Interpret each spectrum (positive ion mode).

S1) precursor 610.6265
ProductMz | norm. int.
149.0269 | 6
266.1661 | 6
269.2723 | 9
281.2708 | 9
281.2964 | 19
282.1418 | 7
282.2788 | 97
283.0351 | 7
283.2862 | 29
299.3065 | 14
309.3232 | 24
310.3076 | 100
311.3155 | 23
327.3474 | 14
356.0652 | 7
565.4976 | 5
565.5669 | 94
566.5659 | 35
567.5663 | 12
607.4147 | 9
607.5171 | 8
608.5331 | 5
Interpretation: Ion formula probably C38H80N3O2+. This ion alone may not settle the call. Retention 586 s.
Peak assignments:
281.2964 C18H37N2+
282.2788 C18H36NO+
299.3065 C18H39N2O+
309.3232 C20H41N2+
310.3076 C20H40NO+
565.5669 C36H73N2O2+ (loss of C2H7N)
566.5659 C35H72N3O2+ (loss of C3H8)

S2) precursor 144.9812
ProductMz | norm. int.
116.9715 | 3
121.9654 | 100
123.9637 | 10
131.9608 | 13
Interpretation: Likely inorganic or metal-containing ion. Retention 586 s.

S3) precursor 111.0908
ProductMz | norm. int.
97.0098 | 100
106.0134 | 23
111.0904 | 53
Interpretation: Ion formula probably C6H11N2+. This scan alone may not settle the call. Retention 588 s.

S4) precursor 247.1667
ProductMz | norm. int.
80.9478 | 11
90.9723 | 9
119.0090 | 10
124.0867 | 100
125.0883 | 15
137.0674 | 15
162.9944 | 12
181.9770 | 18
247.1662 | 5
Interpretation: Ion formula C12H19N6+; adduct and structure open. This scan alone may not settle the call. Retention 595 s.
Peak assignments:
124.0867 C6H10N3+
247.1662 precursor

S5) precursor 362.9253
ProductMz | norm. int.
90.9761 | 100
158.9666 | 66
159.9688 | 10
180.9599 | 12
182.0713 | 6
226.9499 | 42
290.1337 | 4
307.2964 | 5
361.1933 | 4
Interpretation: Likely salt cluster ion: C5H5O10Na6+. Retention 599 s.

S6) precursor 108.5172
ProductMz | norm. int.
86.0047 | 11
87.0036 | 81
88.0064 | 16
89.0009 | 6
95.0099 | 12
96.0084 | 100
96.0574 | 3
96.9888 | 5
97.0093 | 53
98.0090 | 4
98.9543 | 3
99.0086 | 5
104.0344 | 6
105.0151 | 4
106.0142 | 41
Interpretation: Formula: undetermined. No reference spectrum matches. Retention 602 s.

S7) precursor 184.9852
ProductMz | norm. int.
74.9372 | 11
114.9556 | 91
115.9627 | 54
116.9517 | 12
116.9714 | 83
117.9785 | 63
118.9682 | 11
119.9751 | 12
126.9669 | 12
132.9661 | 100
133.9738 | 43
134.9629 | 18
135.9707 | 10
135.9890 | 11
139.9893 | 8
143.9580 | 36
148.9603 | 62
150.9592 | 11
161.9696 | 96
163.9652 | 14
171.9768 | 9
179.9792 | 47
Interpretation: Likely inorganic or metal-containing ion. Retention 602 s.

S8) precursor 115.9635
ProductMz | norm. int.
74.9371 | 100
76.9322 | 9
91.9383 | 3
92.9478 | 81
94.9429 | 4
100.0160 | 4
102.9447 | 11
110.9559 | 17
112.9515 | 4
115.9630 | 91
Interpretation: Likely inorganic or metal-containing ion. Retention 603 s.

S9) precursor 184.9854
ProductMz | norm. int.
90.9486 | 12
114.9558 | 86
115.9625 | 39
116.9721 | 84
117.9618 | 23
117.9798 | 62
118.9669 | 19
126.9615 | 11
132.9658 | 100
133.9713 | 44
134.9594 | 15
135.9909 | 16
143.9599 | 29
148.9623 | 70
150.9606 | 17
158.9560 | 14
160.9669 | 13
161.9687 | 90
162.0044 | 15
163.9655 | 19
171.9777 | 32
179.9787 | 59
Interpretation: Likely inorganic or metal-containing ion. Retention 603 s.

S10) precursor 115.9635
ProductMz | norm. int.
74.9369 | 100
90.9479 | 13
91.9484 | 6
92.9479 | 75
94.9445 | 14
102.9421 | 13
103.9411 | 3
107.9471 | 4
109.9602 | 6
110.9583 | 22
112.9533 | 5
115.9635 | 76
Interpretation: Likely inorganic or metal-containing ion. Retention 603 s.

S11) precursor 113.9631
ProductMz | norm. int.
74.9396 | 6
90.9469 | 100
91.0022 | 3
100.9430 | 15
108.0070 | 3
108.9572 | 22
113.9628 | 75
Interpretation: Likely iron adduct ion: FeC2H4NO+. This scan alone may not settle the call. Retention 604 s.

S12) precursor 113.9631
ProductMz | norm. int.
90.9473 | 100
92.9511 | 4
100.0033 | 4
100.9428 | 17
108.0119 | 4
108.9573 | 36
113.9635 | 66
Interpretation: Likely inorganic or metal-containing ion. Retention 606 s.

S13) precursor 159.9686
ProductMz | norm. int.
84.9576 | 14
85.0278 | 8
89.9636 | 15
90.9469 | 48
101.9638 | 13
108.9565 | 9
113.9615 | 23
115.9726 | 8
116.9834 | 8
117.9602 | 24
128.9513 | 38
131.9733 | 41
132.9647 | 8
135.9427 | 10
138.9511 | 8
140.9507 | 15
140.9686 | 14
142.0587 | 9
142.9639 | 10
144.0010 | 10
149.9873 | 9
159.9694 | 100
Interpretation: Likely inorganic or metal-containing ion. This scan alone may not settle the call. Retention 606 s.

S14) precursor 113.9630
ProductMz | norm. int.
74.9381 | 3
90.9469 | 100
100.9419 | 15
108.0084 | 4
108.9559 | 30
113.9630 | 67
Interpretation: Likely iron adduct ion: FeC2H4NO+. This scan alone may not settle the call. Retention 607 s.

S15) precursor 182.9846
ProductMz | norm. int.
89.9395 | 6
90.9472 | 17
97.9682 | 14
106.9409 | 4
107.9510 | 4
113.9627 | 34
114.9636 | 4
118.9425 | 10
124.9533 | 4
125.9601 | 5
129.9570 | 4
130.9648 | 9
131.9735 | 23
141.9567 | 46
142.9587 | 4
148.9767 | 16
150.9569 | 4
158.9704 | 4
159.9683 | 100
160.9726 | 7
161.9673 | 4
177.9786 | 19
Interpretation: Likely inorganic or metal-containing ion. Retention 608 s.

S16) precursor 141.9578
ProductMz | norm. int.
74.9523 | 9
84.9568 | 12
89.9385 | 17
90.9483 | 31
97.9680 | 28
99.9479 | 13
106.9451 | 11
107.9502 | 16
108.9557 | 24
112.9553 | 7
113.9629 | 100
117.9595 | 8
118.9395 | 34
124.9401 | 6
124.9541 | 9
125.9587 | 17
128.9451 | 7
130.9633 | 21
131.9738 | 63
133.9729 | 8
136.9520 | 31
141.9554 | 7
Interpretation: Likely inorganic or metal-containing ion. Retention 609 s.

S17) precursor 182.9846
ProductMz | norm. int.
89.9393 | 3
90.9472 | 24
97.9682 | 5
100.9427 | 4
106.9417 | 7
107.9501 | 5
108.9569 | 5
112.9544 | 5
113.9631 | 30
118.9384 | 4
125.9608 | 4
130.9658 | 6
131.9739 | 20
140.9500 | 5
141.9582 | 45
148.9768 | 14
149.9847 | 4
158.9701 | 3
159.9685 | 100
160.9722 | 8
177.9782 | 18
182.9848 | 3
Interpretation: Likely inorganic or metal-containing ion. Retention 609 s.

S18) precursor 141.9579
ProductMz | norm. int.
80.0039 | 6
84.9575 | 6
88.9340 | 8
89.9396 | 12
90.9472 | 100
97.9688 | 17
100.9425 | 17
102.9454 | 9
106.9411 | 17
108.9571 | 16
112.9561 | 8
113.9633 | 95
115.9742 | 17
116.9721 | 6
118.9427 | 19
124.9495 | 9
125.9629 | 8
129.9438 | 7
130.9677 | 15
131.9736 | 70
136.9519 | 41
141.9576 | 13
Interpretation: Likely inorganic or metal-containing ion. Retention 610 s.

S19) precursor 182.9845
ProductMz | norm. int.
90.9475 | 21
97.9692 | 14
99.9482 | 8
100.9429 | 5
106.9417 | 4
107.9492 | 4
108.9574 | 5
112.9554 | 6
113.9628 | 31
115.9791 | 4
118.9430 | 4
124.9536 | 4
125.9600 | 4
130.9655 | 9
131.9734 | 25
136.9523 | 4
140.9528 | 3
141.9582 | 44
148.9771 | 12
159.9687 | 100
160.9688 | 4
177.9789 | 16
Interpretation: Likely inorganic or metal-containing ion. Retention 610 s.

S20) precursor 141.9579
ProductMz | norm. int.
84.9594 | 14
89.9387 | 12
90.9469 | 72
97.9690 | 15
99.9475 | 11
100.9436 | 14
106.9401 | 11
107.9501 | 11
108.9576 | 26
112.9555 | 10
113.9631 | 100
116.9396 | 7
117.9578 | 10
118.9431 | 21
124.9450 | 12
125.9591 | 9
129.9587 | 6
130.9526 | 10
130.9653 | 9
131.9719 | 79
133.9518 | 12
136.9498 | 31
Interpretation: Likely inorganic or metal-containing ion. Retention 610 s.

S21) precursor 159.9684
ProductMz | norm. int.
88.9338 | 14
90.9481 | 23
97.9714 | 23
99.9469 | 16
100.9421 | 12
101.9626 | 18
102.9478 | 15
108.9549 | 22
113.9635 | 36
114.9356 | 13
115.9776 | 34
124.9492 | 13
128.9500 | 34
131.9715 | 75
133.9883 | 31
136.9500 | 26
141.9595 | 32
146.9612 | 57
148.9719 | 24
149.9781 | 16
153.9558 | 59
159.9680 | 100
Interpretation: Likely inorganic or metal-containing ion. This scan alone may not settle the call. Retention 611 s.

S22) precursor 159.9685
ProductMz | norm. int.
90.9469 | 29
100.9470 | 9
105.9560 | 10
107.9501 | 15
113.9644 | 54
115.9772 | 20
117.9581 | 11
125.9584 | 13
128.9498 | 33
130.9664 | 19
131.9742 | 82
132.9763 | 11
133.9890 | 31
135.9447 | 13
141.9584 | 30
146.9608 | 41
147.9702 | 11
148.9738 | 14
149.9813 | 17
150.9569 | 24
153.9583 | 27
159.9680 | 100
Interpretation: Likely inorganic or metal-containing ion. This scan alone may not settle the call. Retention 612 s.

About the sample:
Acquired on: maXis 4G
Run type: blank
Data set: AMG Bloom Attack
Tags: bacteria, cultures, bloom
